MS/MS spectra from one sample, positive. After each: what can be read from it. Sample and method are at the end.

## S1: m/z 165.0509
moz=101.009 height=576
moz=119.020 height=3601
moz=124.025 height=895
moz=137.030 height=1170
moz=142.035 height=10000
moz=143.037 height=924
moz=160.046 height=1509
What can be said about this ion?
Reads as magnesium adduct ion (MgC6H9N2O2+). Elutes at 504 s.

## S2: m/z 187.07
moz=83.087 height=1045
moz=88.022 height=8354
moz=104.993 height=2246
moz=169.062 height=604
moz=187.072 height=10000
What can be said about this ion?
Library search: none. Formula: undetermined. Elutes at 507 s.

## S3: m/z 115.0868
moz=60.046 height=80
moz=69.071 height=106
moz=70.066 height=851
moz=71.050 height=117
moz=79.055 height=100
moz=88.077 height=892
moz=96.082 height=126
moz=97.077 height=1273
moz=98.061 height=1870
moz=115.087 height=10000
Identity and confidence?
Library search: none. Formula: undetermined. Fragments with one fitting formula: 98.061 C5H8NO+, 97.077 C5H9N2+, 88.077 C4H10NO+, 69.071 C5H9+. Elutes at 508 s.

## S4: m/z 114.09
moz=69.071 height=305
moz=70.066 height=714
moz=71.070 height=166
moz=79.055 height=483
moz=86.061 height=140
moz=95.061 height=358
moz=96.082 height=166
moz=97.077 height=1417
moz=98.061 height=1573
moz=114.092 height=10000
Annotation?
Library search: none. Formula: undetermined. Elutes at 509 s.

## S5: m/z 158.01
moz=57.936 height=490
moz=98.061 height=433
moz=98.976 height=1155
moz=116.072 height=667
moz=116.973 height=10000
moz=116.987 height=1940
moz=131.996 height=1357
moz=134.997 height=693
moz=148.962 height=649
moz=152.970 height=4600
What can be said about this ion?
Likely inorganic or metal-containing ion. Elutes at 510 s.

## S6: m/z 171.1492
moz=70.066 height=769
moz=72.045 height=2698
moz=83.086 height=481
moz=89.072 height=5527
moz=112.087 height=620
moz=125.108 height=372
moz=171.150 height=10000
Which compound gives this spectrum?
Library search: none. Formula: undetermined. Fragments with one fitting formula: 125.108 C7H13N2+, 112.087 C5H10N3+, 89.072 C3H9N2O+, 83.086 C6H11+. Elutes at 511 s.

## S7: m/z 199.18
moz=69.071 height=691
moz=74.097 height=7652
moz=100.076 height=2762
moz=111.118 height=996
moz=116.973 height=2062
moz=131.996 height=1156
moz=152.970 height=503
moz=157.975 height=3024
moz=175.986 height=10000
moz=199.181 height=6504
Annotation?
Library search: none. Formula: undetermined. Fragments with one fitting formula: 111.118 C8H15+, 100.076 C5H10NO+, 74.097 C4H12N+, 69.071 C5H9+. Elutes at 512 s.

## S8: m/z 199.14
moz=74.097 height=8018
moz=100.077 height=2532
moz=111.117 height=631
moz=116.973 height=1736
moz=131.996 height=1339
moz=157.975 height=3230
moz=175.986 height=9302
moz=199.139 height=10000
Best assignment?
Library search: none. Formula: undetermined. Elutes at 512 s.

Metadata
Organism or sample type: Rhodospirillales_bacterium
Instrument: Q Exactive
Preparation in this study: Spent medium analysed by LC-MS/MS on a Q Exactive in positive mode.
Sample: material: spent medium; method: Q Exactive, positive mode, LC-MS/MS; strain: URHD0017; treatment: bacterial isolate incubation in plant exudates
Dataset: Avena isolates exudates uptake
MassIVE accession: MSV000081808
